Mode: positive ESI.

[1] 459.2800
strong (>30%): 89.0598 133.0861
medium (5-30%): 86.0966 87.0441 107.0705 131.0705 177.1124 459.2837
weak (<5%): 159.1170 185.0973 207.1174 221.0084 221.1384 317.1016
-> [M+H]+ of C20H42O11, probably decaethylene glycol, OCCOCCOCCOCCOCCOCCOCCOCCOCCOCCO. Class: Organooxygen compounds. tR 11.4 min.
Ranked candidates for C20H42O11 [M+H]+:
  89% decaethylene glycol, OCCOCCOCCOCCOCCOCCOCCOCCOCCOCCO
  11% none of these

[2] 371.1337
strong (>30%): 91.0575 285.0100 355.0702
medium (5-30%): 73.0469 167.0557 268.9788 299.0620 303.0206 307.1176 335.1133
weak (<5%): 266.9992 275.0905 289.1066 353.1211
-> Likely siloxane background ion. tR 11.1 min.

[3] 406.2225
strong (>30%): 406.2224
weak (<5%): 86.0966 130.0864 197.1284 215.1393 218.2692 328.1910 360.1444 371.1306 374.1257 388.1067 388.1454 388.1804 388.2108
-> Peaks explained: 328.1910 C20H26NO3+, 130.0864 C6H12NO2+, 86.0966 C5H12N+. C22H32NO6+; most likely C22H31NO6 as [M+H]+. No structure assigned. tR 11.0 min.

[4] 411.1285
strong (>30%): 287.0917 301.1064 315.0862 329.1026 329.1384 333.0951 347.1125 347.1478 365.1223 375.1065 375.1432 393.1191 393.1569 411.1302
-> Neutral losses: H2O to 393.1191, 2 H2O to 375.1065, CH2O2 to 365.1223, CH2O2 + H2O to 347.1125. Peaks explained: 393.1191 C19H21O9+, 347.1125 C18H19O7+, 301.1064 C17H17O5+. C19H23O10+; most likely C19H22O10 as [M+H]+. No structure assigned. tR 11.3 min.

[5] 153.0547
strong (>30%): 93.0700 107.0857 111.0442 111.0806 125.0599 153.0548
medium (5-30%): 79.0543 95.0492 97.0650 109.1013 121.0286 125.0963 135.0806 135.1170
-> Neutral losses: CO to 125.0599, C2H2O to 111.0442, C2H2O3 to 79.0543. Peaks explained: 125.0599 C7H9O2+, 111.0442 C6H7O2+, 97.0650 C6H9O+, 79.0543 C6H7+. Composition C8H9O3+; not identified further. tR 11.0 min.

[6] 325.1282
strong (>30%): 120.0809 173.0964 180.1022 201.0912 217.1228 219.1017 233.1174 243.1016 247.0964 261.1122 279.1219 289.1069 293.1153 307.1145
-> Neutral losses: 2 H2O to 289.1069, CH2O2 to 279.1219, CH2O2 + H2O to 261.1122. By mass alone: 120.0809 C8H10N+. tR 11.1 min.

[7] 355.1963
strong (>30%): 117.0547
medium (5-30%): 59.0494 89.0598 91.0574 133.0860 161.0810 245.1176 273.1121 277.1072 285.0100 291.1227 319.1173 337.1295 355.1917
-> [M+H]+ of C15H30O9; a weak lead is COC(=O)COCCOCCOCCOCCOCCOCCO or something close to it. Class: Carboxylic acids and derivatives. tR 11.2 min.
Ranked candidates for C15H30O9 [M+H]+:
  27% COC(=O)COCCOCCOCCOCCOCCOCCO
  73% none of these

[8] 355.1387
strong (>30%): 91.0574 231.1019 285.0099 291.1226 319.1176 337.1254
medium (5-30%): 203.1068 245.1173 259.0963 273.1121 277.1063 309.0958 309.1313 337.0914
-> Neutral losses: 2 H2O to 319.1176, CH2O2 + H2O to 291.1226. Main product ions: 319.1176 C17H19O6+, 291.1226 C16H19O5+, 231.1019 C14H15O3+. C17H23O8+; most likely C17H22O8 as [M+H]+. No structure assigned. tR 11.4 min.

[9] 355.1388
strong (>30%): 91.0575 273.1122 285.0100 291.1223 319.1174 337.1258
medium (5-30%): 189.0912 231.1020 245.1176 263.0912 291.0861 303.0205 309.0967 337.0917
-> Neutral losses: 2 H2O to 319.1174, C2H6O to 309.0967, CH2O2 + H2O to 291.1223. Peaks explained: 319.1174 C17H19O6+, 291.1223 C16H19O5+, 273.1122 C16H17O4+, 231.1020 C14H15O3+. C17H23O8+; most likely C17H22O8 as [M+H]+. No structure assigned. tR 11.1 min.

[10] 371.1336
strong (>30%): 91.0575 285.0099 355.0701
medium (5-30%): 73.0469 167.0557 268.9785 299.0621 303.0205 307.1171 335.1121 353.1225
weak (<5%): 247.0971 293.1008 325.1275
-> Likely siloxane background ion. tR 11.5 min.

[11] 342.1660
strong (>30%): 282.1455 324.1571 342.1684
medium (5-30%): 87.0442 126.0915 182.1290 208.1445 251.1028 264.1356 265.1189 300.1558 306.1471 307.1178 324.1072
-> Neutral losses: C2H2O to 300.1558, C2H4O2 to 282.1455, C3H9NO2 to 251.1028. By mass alone: 126.0915 C7H12NO+, 87.0442 C4H7O2+. tR 11.1 min.

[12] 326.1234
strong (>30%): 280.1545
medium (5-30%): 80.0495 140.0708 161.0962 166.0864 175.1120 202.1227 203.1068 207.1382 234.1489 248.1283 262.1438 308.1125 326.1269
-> Neutral losses: H2O to 308.1125. Fragment formulas: 207.1382 C13H19O2+, 140.0708 C7H10NO2+. C15H20NO7+; most likely C15H19NO7 as [M+H]+. No structure assigned. tR 11.3 min.

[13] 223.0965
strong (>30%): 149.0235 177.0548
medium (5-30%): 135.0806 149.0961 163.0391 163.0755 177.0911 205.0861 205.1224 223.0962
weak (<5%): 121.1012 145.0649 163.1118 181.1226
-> Neutral losses: C2H6O to 177.0548. Peaks explained: 177.0548 C10H9O3+, 149.0235 C8H5O3+. [M+H]+ of C12H14O4; a weak lead is Diethyl phthalate, CCOC(=O)c1ccccc1C(=O)OCC or something close to it. tR 10.9 min.
Ranked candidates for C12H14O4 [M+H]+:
  23% Diethyl phthalate, CCOC(=O)c1ccccc1C(=O)OCC
  77% none of these

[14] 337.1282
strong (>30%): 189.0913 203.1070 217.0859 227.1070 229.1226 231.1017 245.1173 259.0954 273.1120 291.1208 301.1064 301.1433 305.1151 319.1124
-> Neutral losses: 2 H2O to 301.1064, CH2O2 + H2O to 273.1120. Composition C17H21O7+; not identified further. tR 11.1 min.

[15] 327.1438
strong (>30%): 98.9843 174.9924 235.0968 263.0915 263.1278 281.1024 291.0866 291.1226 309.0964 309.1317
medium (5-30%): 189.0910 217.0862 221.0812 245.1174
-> Neutral losses: 2 H2O to 291.1226, C2H6O to 281.1024, CH2O2 + H2O to 263.1278. Main product ions: 291.1226 C16H19O5+, 281.1024 C14H17O6+, 263.1278 C15H19O4+, 263.0915 C14H15O5+. C16H23O7+; most likely C16H22O7 as [M+H]+. No structure assigned. tR 11.3 min.

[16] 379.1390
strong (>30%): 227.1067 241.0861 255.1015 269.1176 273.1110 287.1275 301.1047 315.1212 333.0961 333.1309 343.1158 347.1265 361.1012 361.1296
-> Neutral losses: H2O to 361.1296. tR 11.1 min.

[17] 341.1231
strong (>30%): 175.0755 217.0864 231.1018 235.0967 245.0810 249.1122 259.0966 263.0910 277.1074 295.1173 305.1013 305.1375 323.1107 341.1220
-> Neutral losses: 2 H2O to 305.1013, CH2O2 to 295.1173, CH2O2 + H2O to 277.1074. C16H21O8+; most likely C16H20O8 as [M+H]+. No structure assigned. tR 11.4 min.

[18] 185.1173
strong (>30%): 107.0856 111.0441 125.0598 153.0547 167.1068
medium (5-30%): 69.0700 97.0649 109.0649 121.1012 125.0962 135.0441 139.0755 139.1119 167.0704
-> Neutral losses: H2O to 167.1068, CH2O2 to 139.1119, C2H6O to 139.0755, C2H4O2 to 125.0962. C10H17O3+; most likely C10H16O3 as [M+H]+. No structure assigned. tR 11.3 min.

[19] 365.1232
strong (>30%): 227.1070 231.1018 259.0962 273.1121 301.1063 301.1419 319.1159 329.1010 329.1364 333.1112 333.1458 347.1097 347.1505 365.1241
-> Neutral losses: CH2O2 + H2O to 301.1063. Fragment formulas: 301.1063 C17H17O5+, 273.1121 C16H17O4+, 259.0962 C15H15O4+, 231.1018 C14H15O3+, 227.1070 C15H15O2+. C18H21O8+; most likely C18H20O8 as [M+H]+. No structure assigned. tR 11.2 min.

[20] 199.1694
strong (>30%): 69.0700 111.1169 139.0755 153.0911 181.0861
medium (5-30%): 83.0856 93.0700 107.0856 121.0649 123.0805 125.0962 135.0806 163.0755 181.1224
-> [M+H]+ of C12H22O2; a weak lead is 5-Dodecanolide, CCCCCCCC1CCCC(=O)O1 or something close to it. tR 11.1 min.
Ranked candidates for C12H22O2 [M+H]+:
  32% 5-Dodecanolide, CCCCCCCC1CCCC(=O)O1
  68% none of these

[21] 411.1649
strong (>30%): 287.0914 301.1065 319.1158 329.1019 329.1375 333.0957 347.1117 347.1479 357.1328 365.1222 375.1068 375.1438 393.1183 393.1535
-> Neutral losses: H2O to 393.1535, 2 H2O to 375.1438, C2H6O to 365.1222, 3 H2O to 357.1328. Assigned ions: 375.1438 C20H23O7+, 357.1328 C20H21O6+, 329.1019 C18H17O6+, 301.1065 C17H17O5+. C20H27O9+; most likely C20H26O9 as [M+H]+. No structure assigned. tR 11.1 min.

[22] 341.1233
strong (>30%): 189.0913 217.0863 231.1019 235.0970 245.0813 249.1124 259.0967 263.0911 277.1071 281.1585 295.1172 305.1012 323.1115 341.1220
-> Neutral losses: 2 H2O to 305.1012, CH2O2 to 295.1172, CH2O2 + H2O to 277.1071. Fragment formulas: 295.1172 C15H19O6+, 277.1071 C15H17O5+. C16H21O8+; most likely C16H20O8 as [M+H]+. No structure assigned. tR 11.1 min.

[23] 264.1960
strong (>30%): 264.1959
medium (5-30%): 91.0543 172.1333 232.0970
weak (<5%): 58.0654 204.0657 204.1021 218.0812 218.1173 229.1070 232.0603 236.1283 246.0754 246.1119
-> C16H26NO2+; most likely C16H26NO2 as [M]+. No structure assigned. tR 11.2 min.
Ranked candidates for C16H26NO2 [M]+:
  7% COC(=O)CCCCC[N+](C)(C)Cc1ccccc1 (in silico)
  3% C[N+](C)(CCCCCCC(=O)O)Cc1ccccc1 (in silico)
  90% none of these

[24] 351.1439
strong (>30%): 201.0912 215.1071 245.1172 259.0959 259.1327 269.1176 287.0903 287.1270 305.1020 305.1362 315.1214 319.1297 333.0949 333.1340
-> Neutral losses: H2O to 333.1340, C2H6O to 305.1020, CH2O2 + H2O to 287.1270. Peaks explained: 333.1340 C18H21O6+, 305.1020 C16H17O6+, 259.0959 C15H15O4+. C18H23O7+; most likely C18H22O7 as [M+H]+. No structure assigned. tR 11.2 min.

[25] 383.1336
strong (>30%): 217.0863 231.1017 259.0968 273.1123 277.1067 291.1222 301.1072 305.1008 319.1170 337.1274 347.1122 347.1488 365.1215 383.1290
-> Neutral losses: 2 H2O to 347.1122, CH2O2 to 337.1274, CH2O2 + H2O to 319.1170. tR 11.4 min.

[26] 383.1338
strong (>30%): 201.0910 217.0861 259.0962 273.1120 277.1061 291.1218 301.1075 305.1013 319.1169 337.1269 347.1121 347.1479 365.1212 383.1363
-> Neutral losses: 2 H2O to 347.1121, CH2O2 + H2O to 319.1169. tR 11.1 min.

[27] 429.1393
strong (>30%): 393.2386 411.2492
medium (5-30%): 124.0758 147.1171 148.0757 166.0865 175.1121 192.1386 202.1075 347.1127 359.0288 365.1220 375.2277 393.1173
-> Tentative composition C19H25O11+. This ion alone may not settle the call. Some main peaks are unassigned, so the spectrum may be mixed. tR 11.3 min.

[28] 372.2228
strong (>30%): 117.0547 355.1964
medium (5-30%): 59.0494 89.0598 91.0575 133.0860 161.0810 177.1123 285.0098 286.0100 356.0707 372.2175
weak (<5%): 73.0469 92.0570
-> Neutral losses: NH3 to 355.1964. Fragment formulas: 355.1964 C15H31O9+, 177.1123 C8H17O4+, 161.0810 C7H13O4+, 133.0860 C6H13O3+, 117.0547 C5H9O3+, 89.0598 C4H9O2+. Tentatively COC(=O)COCCOCCOCCOCCOCCOCCO (C15H30O9, [M+NH4]+). Class: Carboxylic acids and derivatives. tR 11.2 min.
Ranked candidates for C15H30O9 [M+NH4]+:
  70% COC(=O)COCCOCCOCCOCCOCCOCCO
  5% O=C(O)CCOCCOCCOCCOCCOCCOCCO
  25% none of these

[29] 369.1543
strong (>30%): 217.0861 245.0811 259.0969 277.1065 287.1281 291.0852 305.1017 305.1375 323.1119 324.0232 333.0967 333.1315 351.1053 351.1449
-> Neutral losses: H2O to 351.1449, C2H6O to 323.1119, CH2O2 + H2O to 305.1375. C18H25O8+; most likely C18H24O8 as [M+H]+. No structure assigned. tR 11.0 min.

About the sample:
Source given for the study: environmental samples
Sample metadata: method: laboratory 24; material: algae extract 5% in marine DOM; extract: PPL solid-phase extraction
Data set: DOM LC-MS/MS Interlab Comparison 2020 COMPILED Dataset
